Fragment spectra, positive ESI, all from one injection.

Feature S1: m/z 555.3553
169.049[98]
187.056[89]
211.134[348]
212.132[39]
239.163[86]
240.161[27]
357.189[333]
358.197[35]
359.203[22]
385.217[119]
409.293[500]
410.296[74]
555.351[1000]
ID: [M+Na]+ of C28H52O9; a weak lead is CCCCCCCCCC(CC(=O)O)OC(=O)CC(CCCCCCC)OC1OC(C)C(O)C(O)C1O or something close to it. Likely class: Fatty Acyls. Elutes at 5.8 min.
Structure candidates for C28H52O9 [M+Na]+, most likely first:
  CCCCCCCCCC(CC(=O)O)OC(=O)CC(CCCCCCC)OC1OC(C)C(O)C(O)C1O: 0.41
  CCCCCCCCCC(CC(=O)OC(CCCCCCC)CC(=O)O)OC1OC(C)C(O)C(O)C1O: 0.14
  not listed: 0.45
Assigned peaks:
  211.134 = C12H19O3+
  385.217 = C18H34NaO7+
  409.293 = C22H42NaO5+
  555.351 = C28H52NaO9+ precursor

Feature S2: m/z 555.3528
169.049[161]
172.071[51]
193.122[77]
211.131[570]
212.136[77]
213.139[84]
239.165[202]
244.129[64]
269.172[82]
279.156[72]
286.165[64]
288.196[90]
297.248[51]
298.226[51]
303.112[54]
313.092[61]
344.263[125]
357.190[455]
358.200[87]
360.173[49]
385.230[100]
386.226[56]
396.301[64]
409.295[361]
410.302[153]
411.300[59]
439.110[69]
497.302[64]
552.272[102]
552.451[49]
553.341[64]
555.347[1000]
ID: [M+Na]+ of C28H52O9; a weak lead is CCCCCCCCCC(CC(=O)O)OC(=O)CC(CCCCCCC)OC1OC(C)C(O)C(O)C1O or something close to it. A better scan would help confirm this. Elutes at 5.9 min.
Structure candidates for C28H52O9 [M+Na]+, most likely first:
  CCCCCCCCCC(CC(=O)O)OC(=O)CC(CCCCCCC)OC1OC(C)C(O)C(O)C1O: 0.34
  CCCCCCCCCC(CC(=O)OC(CCCCCCC)CC(=O)O)OC1OC(C)C(O)C(O)C1O: 0.11
  not listed: 0.55
Assigned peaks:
  313.092 = C12H18NaO8+

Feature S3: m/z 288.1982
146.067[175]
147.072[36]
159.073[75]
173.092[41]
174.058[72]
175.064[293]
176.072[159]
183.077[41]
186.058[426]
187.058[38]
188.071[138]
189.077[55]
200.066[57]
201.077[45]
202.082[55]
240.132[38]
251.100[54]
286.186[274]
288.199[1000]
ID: Likely magnesium adduct ion: MgC14H29N2ONa+. Elutes at 5.9 min.

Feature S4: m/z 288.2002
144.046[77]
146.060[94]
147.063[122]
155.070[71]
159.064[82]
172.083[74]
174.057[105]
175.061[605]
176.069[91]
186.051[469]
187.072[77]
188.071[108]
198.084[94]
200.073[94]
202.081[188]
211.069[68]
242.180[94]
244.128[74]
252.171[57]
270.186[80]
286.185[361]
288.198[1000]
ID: Likely magnesium adduct ion: MgC14H29N2ONa+. Elutes at 5.9 min.

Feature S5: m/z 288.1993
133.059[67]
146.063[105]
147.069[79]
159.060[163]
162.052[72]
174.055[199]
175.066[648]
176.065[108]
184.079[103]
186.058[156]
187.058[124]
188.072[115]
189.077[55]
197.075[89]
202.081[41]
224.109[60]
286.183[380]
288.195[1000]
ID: Likely calcium adduct ion: CaC17H30N+. Elutes at 6.0 min.

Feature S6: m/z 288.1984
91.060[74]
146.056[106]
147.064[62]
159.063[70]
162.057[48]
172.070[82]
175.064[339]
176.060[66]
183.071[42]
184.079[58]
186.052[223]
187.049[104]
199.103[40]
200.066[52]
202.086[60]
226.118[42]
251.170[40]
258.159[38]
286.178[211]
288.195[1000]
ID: Tentative composition C18H26NO2+. A better scan would help confirm this. Elutes at 6.1 min.

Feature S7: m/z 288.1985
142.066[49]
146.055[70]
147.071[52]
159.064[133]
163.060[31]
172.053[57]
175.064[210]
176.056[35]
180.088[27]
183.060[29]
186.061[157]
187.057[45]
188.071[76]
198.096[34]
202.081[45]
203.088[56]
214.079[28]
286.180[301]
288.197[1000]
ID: Tentative composition C18H26NO2+. A better scan would help confirm this. Elutes at 6.1 min.

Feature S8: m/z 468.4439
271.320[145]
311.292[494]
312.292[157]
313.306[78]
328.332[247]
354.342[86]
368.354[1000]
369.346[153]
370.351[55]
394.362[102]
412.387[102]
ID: [M+H]+ of C29H57NO3; a weak lead is CCCCCCCCCCCCCCCCCC(=O)OCCN1C(C)(C)CC(O)CC1(C)C or something close to it. A better scan would help confirm this. Elutes at 6.2 min.
Structure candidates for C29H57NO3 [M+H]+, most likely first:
  CCCCCCCCCCCCCCCCCC(=O)OCCN1C(C)(C)CC(O)CC1(C)C: 0.59
  not listed: 0.41
Assigned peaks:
  311.292 = C20H39O2+
  312.292 = C19H38NO2+
  313.306 = C20H41O2+
  368.354 = C23H46NO2+

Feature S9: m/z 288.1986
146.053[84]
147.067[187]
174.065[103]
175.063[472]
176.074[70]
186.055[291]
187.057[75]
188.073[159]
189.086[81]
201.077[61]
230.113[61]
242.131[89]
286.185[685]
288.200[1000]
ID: Likely calcium adduct ion: CaC17H30N+. Elutes at 6.2 min.

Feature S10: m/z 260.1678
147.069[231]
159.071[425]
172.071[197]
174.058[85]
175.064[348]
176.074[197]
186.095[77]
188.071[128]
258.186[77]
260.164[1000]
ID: Likely calcium adduct ion: CaC15H26N+. Elutes at 6.7 min.

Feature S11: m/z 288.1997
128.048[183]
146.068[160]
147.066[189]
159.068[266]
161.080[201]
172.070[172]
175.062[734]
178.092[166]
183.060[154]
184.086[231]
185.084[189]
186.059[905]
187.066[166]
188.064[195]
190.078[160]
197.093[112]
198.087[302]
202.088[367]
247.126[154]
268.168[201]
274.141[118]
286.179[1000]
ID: Composition C18H26NO2+; not identified further. A better scan would help confirm this. Elutes at 6.8 min.

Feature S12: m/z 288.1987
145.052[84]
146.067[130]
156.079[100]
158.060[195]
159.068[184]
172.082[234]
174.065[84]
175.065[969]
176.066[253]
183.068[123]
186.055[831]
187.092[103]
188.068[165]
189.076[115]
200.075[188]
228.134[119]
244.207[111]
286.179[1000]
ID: Composition C18H26NO2+; not identified further. Elutes at 6.8 min.

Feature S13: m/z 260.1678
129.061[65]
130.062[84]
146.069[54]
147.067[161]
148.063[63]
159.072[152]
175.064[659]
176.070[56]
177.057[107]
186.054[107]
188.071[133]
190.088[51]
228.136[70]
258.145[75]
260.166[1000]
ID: Ion C16H22NO2+, likely [M+H]+ of C16H21NO2; structure open. Elutes at 6.9 min.
Structure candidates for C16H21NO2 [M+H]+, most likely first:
  2-heptyl-3-hydroxy-4(1H)-Quinolone, CCCCCCCc1nc2ccccc2c(O)c1O: 0.38
  not listed: 0.62
Assigned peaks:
  188.071 = C11H10NO2+ (loss of C5H12)
  190.088 = C11H12NO2+ (loss of C5H10)
  228.136 = C15H18NO+ (loss of CH4O)
  260.166 = C16H22NO2+ precursor

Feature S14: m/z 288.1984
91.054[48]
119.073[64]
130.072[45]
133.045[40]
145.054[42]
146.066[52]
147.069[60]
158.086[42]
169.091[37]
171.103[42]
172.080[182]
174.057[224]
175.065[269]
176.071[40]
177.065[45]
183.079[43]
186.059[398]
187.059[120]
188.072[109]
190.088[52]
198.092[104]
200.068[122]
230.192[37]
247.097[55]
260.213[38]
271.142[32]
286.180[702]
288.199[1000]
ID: Composition C18H26NO2+; not identified further. A better scan would help confirm this. Elutes at 6.9 min.

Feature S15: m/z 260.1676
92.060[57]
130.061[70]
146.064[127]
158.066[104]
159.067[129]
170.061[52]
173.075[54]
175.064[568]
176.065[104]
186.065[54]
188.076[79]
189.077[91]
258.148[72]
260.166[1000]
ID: Likely calcium adduct ion: CaC15H26N+. Elutes at 7.1 min.

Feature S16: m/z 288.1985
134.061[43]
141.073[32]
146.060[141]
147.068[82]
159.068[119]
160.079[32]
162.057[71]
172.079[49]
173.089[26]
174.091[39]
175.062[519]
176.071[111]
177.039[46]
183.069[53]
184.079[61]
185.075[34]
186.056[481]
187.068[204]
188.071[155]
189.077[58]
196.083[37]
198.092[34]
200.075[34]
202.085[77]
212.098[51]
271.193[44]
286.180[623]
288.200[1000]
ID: Likely calcium adduct ion: CaC17H30N+. Elutes at 7.1 min.

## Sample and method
Species: Pseudomonas aeruginosa
MS platform: microTOF LC
Run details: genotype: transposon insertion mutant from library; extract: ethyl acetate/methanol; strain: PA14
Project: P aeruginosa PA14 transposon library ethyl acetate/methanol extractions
Tags: proteomics
MassIVE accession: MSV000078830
